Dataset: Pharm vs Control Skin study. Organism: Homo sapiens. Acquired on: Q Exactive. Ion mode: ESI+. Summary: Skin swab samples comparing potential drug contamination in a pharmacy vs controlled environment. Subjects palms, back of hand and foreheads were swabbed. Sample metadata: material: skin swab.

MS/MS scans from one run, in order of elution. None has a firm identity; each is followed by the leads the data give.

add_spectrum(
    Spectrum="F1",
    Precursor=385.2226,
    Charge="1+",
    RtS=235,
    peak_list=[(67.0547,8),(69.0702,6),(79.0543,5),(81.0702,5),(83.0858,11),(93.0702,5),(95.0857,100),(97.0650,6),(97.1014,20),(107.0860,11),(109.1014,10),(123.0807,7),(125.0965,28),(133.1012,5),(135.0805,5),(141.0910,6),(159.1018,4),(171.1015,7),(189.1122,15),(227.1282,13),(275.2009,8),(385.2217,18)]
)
Tentative composition C20H33O7+. A better scan would help confirm this. Estimated probability 0.84.
Assigned peaks: 67.0547 C5H7+; 69.0702 C5H9+; 79.0543 C6H7+; 81.0702 C6H9+; 83.0858 C6H11+; 93.0702 C7H9+; 95.0857 C7H11+; 97.0650 C6H9O+; 97.1014 C7H13+; 107.0860 C8H11+; 109.1014 C8H13+; 125.0965 C8H13O+; 133.1012 C10H13+; 135.0805 C9H11O+; 141.0910 C8H13O2+; 159.1018 C8H15O3+; 171.1015 C9H15O3+; 189.1122 C9H17O4+; 227.1282 C12H19O4+; 275.2009 C18H27O2+; 385.2217 C20H33O7+ precursor

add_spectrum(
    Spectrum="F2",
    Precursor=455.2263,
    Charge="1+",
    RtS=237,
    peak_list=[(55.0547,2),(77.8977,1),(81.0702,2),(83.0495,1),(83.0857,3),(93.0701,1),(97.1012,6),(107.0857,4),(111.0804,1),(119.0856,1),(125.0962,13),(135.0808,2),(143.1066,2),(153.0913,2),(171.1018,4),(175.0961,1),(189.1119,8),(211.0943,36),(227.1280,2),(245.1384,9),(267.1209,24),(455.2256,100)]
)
Tentative composition C21H36NaO9+.
Assigned peaks: 55.0547 C4H7+; 81.0702 C6H9+; 83.0857 C6H11+; 97.1012 C7H13+; 107.0857 C8H11+; 119.0856 C9H11+; 125.0962 C8H13O+; 135.0808 C9H11O+; 143.1066 C8H15O2+; 153.0913 C9H13O2+; 171.1018 C9H15O3+; 189.1119 C9H17O4+; 211.0943 C9H16NaO4+; 227.1280 C12H19O4+; 245.1384 C12H21O5+; 267.1209 C12H20NaO5+; 455.2256 C21H36NaO9+ precursor

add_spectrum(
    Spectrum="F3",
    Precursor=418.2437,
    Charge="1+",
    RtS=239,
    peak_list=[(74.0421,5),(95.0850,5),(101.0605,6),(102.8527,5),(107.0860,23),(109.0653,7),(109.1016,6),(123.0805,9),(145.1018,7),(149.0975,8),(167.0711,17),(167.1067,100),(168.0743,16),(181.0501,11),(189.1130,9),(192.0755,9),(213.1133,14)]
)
Tentative composition C20H36NO8+. Estimated probability 0.71.
Assigned peaks: 95.0850 C7H11+; 101.0605 C5H9O2+; 107.0860 C8H11+; 109.0653 C7H9O+; 109.1016 C8H13+; 145.1018 C11H13+; 167.0711 C9H11O3+; 167.1067 C10H15O2+; 181.0501 C9H9O4+; 189.1130 C9H17O4+; 213.1133 C11H17O4+

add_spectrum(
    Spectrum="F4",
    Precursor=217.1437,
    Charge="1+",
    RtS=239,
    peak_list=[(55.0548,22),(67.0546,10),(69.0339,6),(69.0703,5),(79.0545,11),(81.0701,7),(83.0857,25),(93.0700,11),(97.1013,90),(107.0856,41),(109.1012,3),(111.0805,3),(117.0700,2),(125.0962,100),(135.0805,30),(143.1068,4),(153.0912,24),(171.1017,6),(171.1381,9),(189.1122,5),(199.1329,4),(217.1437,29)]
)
Tentatively azelaic acid monoethyl ester, CCOC(=O)CCCCCCCC(=O)O or a related isomer (C11H20O4, [M+H]+). Estimated probability 0.51.
Candidates for C11H20O4 [M+H]+, with the chance of each: azelaic acid monoethyl ester, CCOC(=O)CCCCCCCC(=O)O (47%); Undecanedioic acid, O=C(O)CCCCCCCCCC(=O)O (3%); other (50%)
Assigned peaks: 55.0548 C4H7+; 67.0546 C5H7+; 69.0339 C4H5O+; 69.0703 C5H9+; 79.0545 C6H7+; 81.0701 C6H9+; 83.0857 C6H11+; 93.0700 C7H9+; 97.1013 C7H13+; 107.0856 C8H11+; 125.0962 C8H13O+ loss of C3H8O3; 135.0805 C9H11O+ loss of C2H10O3; 153.0912 C9H13O2+ loss of C2H8O2; 171.1017 C9H15O3+ loss of C2H6O; 171.1381 C10H19O2+ loss of CH2O2; 189.1122 C9H17O4+ loss of C2H4; 217.1437 C11H21O4+ precursor

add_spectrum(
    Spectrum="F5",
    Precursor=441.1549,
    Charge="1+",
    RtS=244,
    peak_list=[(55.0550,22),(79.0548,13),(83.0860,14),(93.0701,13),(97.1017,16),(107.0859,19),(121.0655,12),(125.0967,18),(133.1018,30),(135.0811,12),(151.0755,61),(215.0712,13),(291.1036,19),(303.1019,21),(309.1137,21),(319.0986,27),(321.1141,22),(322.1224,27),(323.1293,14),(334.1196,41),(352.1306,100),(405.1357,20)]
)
Tentative composition C24H25O8+. Estimated probability 0.56.
Assigned peaks: 55.0550 C4H7+; 79.0548 C6H7+; 83.0860 C6H11+; 93.0701 C7H9+; 97.1017 C7H13+; 107.0859 C8H11+; 121.0655 C8H9O+; 125.0967 C8H13O+; 133.1018 C10H13+; 135.0811 C9H11O+; 151.0755 C9H11O2+; 215.0712 C13H11O3+; 303.1019 C20H15O3+; 334.1196 C21H18O4+•; 352.1306 C21H20O5+•

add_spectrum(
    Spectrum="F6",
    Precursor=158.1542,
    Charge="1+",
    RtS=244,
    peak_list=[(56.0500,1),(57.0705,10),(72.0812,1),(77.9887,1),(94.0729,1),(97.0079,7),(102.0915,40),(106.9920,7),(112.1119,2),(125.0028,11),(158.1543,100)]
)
Likely formula C9H19NO ([M+H]+, ion C9H20NO+). Estimated probability 0.83.
Assigned peaks: 57.0705 C4H9+; 102.0915 C5H12NO+ loss of C4H8; 112.1119 C7H14N+ loss of C2H6O; 158.1543 C9H20NO+ precursor

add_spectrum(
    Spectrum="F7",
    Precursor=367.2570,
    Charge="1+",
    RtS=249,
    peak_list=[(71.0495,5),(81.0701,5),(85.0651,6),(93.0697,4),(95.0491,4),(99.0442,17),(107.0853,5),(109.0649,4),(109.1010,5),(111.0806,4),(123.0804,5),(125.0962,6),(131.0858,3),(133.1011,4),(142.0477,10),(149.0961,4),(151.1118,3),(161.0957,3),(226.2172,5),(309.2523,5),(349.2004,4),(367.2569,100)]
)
Small ions: 151.1118 C10H15O+, 149.0961 C10H13O+, 133.1011 C10H13+, 131.0858 C10H11+, 125.0962 C8H13O+, 111.0806 C7H11O+, 109.1010 C8H13+, 109.0649 C7H9O+, 107.0853 C8H11+, 99.0442 C5H7O2+, 95.0491 C6H7O+, 93.0697 C7H9+, 85.0651 C5H9O+, 81.0701 C6H9+, 71.0495 C4H7O+.

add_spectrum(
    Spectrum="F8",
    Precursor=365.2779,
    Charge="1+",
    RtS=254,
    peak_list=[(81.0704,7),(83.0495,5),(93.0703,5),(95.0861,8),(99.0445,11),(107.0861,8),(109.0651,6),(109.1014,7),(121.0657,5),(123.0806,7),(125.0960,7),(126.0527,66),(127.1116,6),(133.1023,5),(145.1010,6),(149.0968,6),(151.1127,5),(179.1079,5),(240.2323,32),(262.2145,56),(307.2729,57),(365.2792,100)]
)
[M+Na]+ of C19H38N2O3; probably Lauramidopropyl betaine, CCCCCCCCCCCC(=O)NCCC[N+](C)(C)CC(=O)[O-] or a near isomer. Estimated probability 0.82.
Candidates for C19H38N2O3 [M+Na]+, with the chance of each: Lauramidopropyl betaine, CCCCCCCCCCCC(=O)NCCC[N+](C)(C)CC(=O)[O-] (82%); other (18%)
Assigned peaks: 81.0704 C6H9+; 83.0495 C5H7O+; 93.0703 C7H9+; 95.0861 C7H11+; 99.0445 C5H7O2+; 107.0861 C8H11+; 109.0651 C7H9O+; 109.1014 C8H13+; 121.0657 C8H9O+; 125.0960 C8H13O+; 126.0527 C4H9NNaO2+; 127.1116 C8H15O+; 133.1023 C10H13+; 145.1010 C11H13+; 149.0968 C10H13O+; 151.1127 C10H15O+; 240.2323 C15H30NO+; 262.2145 C15H29NNaO+; 307.2729 C17H36N2NaO+ loss of C2H2O2; 365.2792 C19H38N2NaO3+ precursor

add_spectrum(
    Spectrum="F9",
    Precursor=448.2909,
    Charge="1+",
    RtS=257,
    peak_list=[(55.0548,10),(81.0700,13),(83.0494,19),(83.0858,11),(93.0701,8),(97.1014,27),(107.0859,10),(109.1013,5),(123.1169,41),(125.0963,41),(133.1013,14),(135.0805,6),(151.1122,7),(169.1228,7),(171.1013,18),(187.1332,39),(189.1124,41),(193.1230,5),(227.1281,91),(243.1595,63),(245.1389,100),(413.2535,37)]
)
Tentative composition C22H42NO8+.
Assigned peaks: 55.0548 C4H7+; 81.0700 C6H9+; 83.0494 C5H7O+; 83.0858 C6H11+; 93.0701 C7H9+; 97.1014 C7H13+; 107.0859 C8H11+; 109.1013 C8H13+; 123.1169 C9H15+; 125.0963 C8H13O+; 133.1013 C10H13+; 135.0805 C9H11O+; 151.1122 C10H15O+; 169.1228 C10H17O2+; 171.1013 C9H15O3+; 187.1332 C10H19O3+; 189.1124 C9H17O4+; 193.1230 C12H17O2+; 227.1281 C12H19O4+; 243.1595 C13H23O4+; 245.1389 C12H21O5+; 413.2535 C22H37O7+ loss of H2O + NH3

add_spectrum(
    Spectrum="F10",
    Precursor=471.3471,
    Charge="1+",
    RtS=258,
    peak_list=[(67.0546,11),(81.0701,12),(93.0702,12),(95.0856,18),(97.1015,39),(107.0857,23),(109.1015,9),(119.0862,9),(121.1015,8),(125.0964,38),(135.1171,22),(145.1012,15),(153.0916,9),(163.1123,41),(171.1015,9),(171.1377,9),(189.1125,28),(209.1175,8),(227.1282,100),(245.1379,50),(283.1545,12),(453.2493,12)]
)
Composition C30H47O4+; not identified further. A better scan would help confirm this. Estimated probability 0.96.
Assigned peaks: 67.0546 C5H7+; 81.0701 C6H9+; 93.0702 C7H9+; 95.0856 C7H11+; 97.1015 C7H13+; 107.0857 C8H11+; 109.1015 C8H13+; 119.0862 C9H11+; 121.1015 C9H13+; 125.0964 C8H13O+; 135.1171 C10H15+; 145.1012 C11H13+; 153.0916 C9H13O2+; 163.1123 C11H15O+; 171.1015 C9H15O3+; 171.1377 C10H19O2+; 189.1125 C9H17O4+; 209.1175 C12H17O3+; 227.1282 C12H19O4+

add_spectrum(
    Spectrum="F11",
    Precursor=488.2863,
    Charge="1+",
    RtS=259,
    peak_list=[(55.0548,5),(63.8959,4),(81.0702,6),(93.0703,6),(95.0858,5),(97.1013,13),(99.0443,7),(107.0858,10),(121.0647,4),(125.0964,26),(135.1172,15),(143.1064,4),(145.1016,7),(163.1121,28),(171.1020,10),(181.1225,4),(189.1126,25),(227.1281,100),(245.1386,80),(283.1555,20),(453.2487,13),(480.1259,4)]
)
Tentative composition C24H42NO9+. Another ion of the same compound would help confirm this. Estimated probability 0.68.
Assigned peaks: 55.0548 C4H7+; 81.0702 C6H9+; 93.0703 C7H9+; 95.0858 C7H11+; 97.1013 C7H13+; 99.0443 C5H7O2+; 107.0858 C8H11+; 121.0647 C8H9O+; 125.0964 C8H13O+; 135.1172 C10H15+; 143.1064 C8H15O2+; 145.1016 C11H13+; 163.1121 C11H15O+; 171.1020 C9H15O3+; 189.1126 C9H17O4+; 227.1281 C12H19O4+; 245.1386 C12H21O5+; 453.2487 C24H37O8+ loss of H2O + NH3

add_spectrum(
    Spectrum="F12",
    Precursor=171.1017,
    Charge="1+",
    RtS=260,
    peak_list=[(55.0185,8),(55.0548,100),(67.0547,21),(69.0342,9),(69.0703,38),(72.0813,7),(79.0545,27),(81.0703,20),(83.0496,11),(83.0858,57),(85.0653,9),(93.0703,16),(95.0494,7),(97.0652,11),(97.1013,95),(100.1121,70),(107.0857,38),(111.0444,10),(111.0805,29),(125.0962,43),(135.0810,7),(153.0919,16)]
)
Likely formula C9H14O3 ([M+H]+, ion C9H15O3+). Estimated probability 0.77.
Assigned peaks: 55.0185 C3H3O+; 55.0548 C4H7+; 67.0547 C5H7+; 69.0342 C4H5O+; 69.0703 C5H9+; 79.0545 C6H7+ loss of C3H8O3; 81.0703 C6H9+ loss of C3H6O3; 83.0496 C5H7O+ loss of C4H8O2; 83.0858 C6H11+ loss of C3H4O3; 85.0653 C5H9O+ loss of C4H6O2; 93.0703 C7H9+ loss of C2H6O3; 95.0494 C6H7O+ loss of C3H8O2; 97.0652 C6H9O+ loss of C3H6O2; 97.1013 C7H13+ loss of C2H2O3; 107.0857 C8H11+ loss of CH2O2 + H2O; 111.0444 C6H7O2+ loss of C3H8O; 111.0805 C7H11O+ loss of C2H4O2; 125.0962 C8H13O+ loss of CH2O2; 135.0810 C9H11O+ loss of 2 H2O; 153.0919 C9H13O2+ loss of H2O

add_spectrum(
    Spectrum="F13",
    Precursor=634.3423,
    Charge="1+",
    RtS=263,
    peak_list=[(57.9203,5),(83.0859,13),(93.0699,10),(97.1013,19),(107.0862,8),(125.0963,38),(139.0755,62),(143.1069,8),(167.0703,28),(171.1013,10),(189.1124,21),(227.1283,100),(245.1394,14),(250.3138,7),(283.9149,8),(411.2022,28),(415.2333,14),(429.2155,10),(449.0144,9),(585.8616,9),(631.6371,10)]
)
Tentative composition C30H52NO13+. Estimated probability 0.69.
Assigned peaks: 83.0859 C6H11+; 93.0699 C7H9+; 97.1013 C7H13+; 107.0862 C8H11+; 125.0963 C8H13O+; 139.0755 C8H11O2+; 143.1069 C8H15O2+; 167.0703 C9H11O3+; 171.1013 C9H15O3+; 189.1124 C9H17O4+; 227.1283 C12H19O4+; 245.1394 C12H21O5+; 411.2022 C21H31O8+; 415.2333 C21H35O8+

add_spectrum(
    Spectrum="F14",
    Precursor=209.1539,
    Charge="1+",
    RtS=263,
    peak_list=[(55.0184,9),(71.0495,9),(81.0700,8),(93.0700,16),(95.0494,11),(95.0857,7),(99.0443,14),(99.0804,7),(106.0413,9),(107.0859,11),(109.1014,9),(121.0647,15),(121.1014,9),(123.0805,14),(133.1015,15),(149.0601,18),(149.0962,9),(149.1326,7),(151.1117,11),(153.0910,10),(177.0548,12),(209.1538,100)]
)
Likely formula C13H20O2 ([M+H]+, ion C13H21O2+). Estimated probability 0.80.
Assigned peaks: 55.0184 C3H3O+; 71.0495 C4H7O+; 81.0700 C6H9+; 93.0700 C7H9+; 95.0494 C6H7O+; 95.0857 C7H11+; 99.0443 C5H7O2+; 99.0804 C6H11O+; 106.0413 C7H6O+•; 107.0859 C8H11+; 109.1014 C8H13+; 121.0647 C8H9O+ loss of C5H12O; 121.1014 C9H13+ loss of C4H8O2; 133.1015 C10H13+ loss of C3H8O2; 149.0962 C10H13O+ loss of C3H8O; 149.1326 C11H17+ loss of C2H4O2; 151.1117 C10H15O+ loss of C3H6O; 153.0910 C9H13O2+ loss of C4H8; 209.1538 C13H21O2+ precursor

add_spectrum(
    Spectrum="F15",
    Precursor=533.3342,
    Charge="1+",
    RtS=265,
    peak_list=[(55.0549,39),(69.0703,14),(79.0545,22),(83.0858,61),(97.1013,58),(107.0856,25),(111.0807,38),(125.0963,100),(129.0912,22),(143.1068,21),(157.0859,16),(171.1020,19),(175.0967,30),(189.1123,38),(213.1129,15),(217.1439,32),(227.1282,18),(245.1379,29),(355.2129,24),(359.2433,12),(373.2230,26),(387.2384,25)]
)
Tentative composition C27H49O10+.
Assigned peaks: 55.0549 C4H7+; 69.0703 C5H9+; 79.0545 C6H7+; 83.0858 C6H11+; 97.1013 C7H13+; 107.0856 C8H11+; 111.0807 C7H11O+; 125.0963 C8H13O+; 129.0912 C7H13O2+; 143.1068 C8H15O2+; 157.0859 C8H13O3+; 171.1020 C9H15O3+; 175.0967 C8H15O4+; 189.1123 C9H17O4+; 213.1129 C11H17O4+; 217.1439 C11H21O4+; 227.1282 C12H19O4+; 245.1379 C12H21O5+; 355.2129 C19H31O6+; 359.2433 C19H35O6+; 373.2230 C19H33O7+; 387.2384 C20H35O7+

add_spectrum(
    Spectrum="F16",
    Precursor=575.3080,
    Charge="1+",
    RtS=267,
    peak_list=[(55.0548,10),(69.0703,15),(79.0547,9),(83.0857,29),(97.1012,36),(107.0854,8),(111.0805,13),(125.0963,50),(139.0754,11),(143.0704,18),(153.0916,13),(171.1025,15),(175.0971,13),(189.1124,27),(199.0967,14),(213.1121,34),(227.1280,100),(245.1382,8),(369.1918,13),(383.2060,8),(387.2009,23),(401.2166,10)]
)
Tentative composition C28H47O12+.
Assigned peaks: 55.0548 C4H7+; 69.0703 C5H9+; 79.0547 C6H7+; 83.0857 C6H11+; 97.1012 C7H13+; 107.0854 C8H11+; 111.0805 C7H11O+; 125.0963 C8H13O+; 139.0754 C8H11O2+; 143.0704 C7H11O3+; 153.0916 C9H13O2+; 171.1025 C9H15O3+; 175.0971 C8H15O4+; 189.1124 C9H17O4+; 199.0967 C10H15O4+; 213.1121 C11H17O4+; 227.1280 C12H19O4+; 245.1382 C12H21O5+; 369.1918 C19H29O7+; 383.2060 C20H31O7+; 387.2009 C19H31O8+; 401.2166 C20H33O8+

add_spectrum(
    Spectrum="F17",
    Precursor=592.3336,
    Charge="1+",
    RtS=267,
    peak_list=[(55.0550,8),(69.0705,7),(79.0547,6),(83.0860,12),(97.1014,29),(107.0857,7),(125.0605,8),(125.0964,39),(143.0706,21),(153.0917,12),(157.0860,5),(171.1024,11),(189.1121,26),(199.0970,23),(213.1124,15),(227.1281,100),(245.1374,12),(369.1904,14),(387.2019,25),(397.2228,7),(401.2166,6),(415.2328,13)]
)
Tentative composition C28H50NO12+.
Assigned peaks: 55.0550 C4H7+; 69.0705 C5H9+; 79.0547 C6H7+; 83.0860 C6H11+; 97.1014 C7H13+; 107.0857 C8H11+; 125.0605 C7H9O2+; 125.0964 C8H13O+; 143.0706 C7H11O3+; 153.0917 C9H13O2+; 157.0860 C8H13O3+; 171.1024 C9H15O3+; 189.1121 C9H17O4+; 199.0970 C10H15O4+; 213.1124 C11H17O4+; 227.1281 C12H19O4+; 369.1904 C19H29O7+; 387.2019 C19H31O8+; 397.2228 C21H33O7+; 401.2166 C20H33O8+; 415.2328 C21H35O8+

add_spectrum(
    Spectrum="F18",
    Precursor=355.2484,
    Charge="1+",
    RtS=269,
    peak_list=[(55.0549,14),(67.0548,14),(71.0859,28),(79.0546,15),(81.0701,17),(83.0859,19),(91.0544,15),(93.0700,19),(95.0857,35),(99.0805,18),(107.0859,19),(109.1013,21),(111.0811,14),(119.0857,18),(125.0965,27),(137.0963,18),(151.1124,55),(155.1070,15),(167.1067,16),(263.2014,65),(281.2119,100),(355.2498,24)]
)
Likely formula C20H34O5 ([M+H]+, ion C20H35O5+). Estimated probability 0.78.
Assigned peaks: 55.0549 C4H7+; 67.0548 C5H7+; 71.0859 C5H11+; 79.0546 C6H7+; 81.0701 C6H9+; 83.0859 C6H11+; 91.0544 C7H7+; 93.0700 C7H9+; 95.0857 C7H11+; 99.0805 C6H11O+; 107.0859 C8H11+; 109.1013 C8H13+; 111.0811 C7H11O+; 119.0857 C9H11+; 125.0965 C8H13O+; 137.0963 C9H13O+; 151.1124 C10H15O+; 155.1070 C9H15O2+; 167.1067 C10H15O2+; 263.2014 C17H27O2+ loss of C3H8O3; 281.2119 C17H29O3+ loss of C3H6O2; 355.2498 C20H35O5+ precursor

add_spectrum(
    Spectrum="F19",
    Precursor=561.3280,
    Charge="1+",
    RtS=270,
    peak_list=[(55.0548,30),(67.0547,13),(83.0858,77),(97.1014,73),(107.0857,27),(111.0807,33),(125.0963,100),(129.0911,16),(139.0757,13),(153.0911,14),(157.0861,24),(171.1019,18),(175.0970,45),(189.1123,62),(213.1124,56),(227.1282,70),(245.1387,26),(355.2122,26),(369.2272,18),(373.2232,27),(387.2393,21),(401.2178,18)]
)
Tentative composition C28H49O11+.
Assigned peaks: 55.0548 C4H7+; 67.0547 C5H7+; 83.0858 C6H11+; 97.1014 C7H13+; 107.0857 C8H11+; 111.0807 C7H11O+; 125.0963 C8H13O+; 129.0911 C7H13O2+; 139.0757 C8H11O2+; 153.0911 C9H13O2+; 157.0861 C8H13O3+; 171.1019 C9H15O3+; 175.0970 C8H15O4+; 189.1123 C9H17O4+; 213.1124 C11H17O4+; 227.1282 C12H19O4+; 245.1387 C12H21O5+; 355.2122 C19H31O6+; 369.2272 C20H33O6+; 373.2232 C19H33O7+; 387.2393 C20H35O7+; 401.2178 C20H33O8+

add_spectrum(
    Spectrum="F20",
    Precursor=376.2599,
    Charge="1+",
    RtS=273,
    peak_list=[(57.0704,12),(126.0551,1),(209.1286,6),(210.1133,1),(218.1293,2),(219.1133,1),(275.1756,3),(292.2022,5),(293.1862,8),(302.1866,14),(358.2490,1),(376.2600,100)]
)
[M+H]+ of C21H33N3O3, probably CC(C)(C)C(=O)Nc1cc(NC(=O)C(C)(C)C)cc(NC(=O)C(C)(C)C)c1. Estimated probability 0.75.
Candidates for C21H33N3O3 [M+H]+, with the chance of each: CC(C)(C)C(=O)Nc1cc(NC(=O)C(C)(C)C)cc(NC(=O)C(C)(C)C)c1 (75%); other (25%)
Assigned peaks: 57.0704 C4H9+; 126.0551 C6H8NO2+; 209.1286 C11H17N2O2+; 210.1133 C11H16NO3+; 218.1293 C12H16N3O+; 219.1133 C12H15N2O2+; 275.1756 C16H23N2O2+; 292.2022 C16H26N3O2+ loss of C5H8O; 293.1862 C16H25N2O3+ loss of C5H9N; 302.1866 C17H24N3O2+ loss of C4H10O; 358.2490 C21H32N3O2+ loss of H2O; 376.2600 C21H34N3O3+ precursor

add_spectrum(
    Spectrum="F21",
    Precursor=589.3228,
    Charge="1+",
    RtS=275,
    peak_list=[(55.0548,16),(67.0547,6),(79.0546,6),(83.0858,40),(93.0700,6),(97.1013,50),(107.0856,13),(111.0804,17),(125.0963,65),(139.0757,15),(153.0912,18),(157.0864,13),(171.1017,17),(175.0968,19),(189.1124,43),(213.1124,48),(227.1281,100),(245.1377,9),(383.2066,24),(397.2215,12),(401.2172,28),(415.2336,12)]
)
Tentative composition C29H49O12+.
Assigned peaks: 55.0548 C4H7+; 67.0547 C5H7+; 79.0546 C6H7+; 83.0858 C6H11+; 93.0700 C7H9+; 97.1013 C7H13+; 107.0856 C8H11+; 111.0804 C7H11O+; 125.0963 C8H13O+; 139.0757 C8H11O2+; 153.0912 C9H13O2+; 157.0864 C8H13O3+; 171.1017 C9H15O3+; 175.0968 C8H15O4+; 189.1124 C9H17O4+; 213.1124 C11H17O4+; 227.1281 C12H19O4+; 245.1377 C12H21O5+; 383.2066 C20H31O7+; 401.2172 C20H33O8+; 415.2336 C21H35O8+

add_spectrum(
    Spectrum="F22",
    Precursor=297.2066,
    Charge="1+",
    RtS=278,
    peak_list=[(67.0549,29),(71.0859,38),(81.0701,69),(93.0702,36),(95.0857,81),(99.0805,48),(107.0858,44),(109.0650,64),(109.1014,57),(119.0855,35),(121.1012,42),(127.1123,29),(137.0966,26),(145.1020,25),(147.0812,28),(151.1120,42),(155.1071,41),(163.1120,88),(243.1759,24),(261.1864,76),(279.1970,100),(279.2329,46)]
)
Composition C17H29O4+; not identified further. Estimated probability 0.98.
Assigned peaks: 67.0549 C5H7+; 71.0859 C5H11+; 81.0701 C6H9+; 93.0702 C7H9+; 95.0857 C7H11+; 99.0805 C6H11O+; 107.0858 C8H11+; 109.0650 C7H9O+; 109.1014 C8H13+; 119.0855 C9H11+; 121.1012 C9H13+; 127.1123 C8H15O+; 137.0966 C9H13O+; 145.1020 C11H13+; 147.0812 C10H11O+; 151.1120 C10H15O+; 155.1071 C9H15O2+; 163.1120 C11H15O+
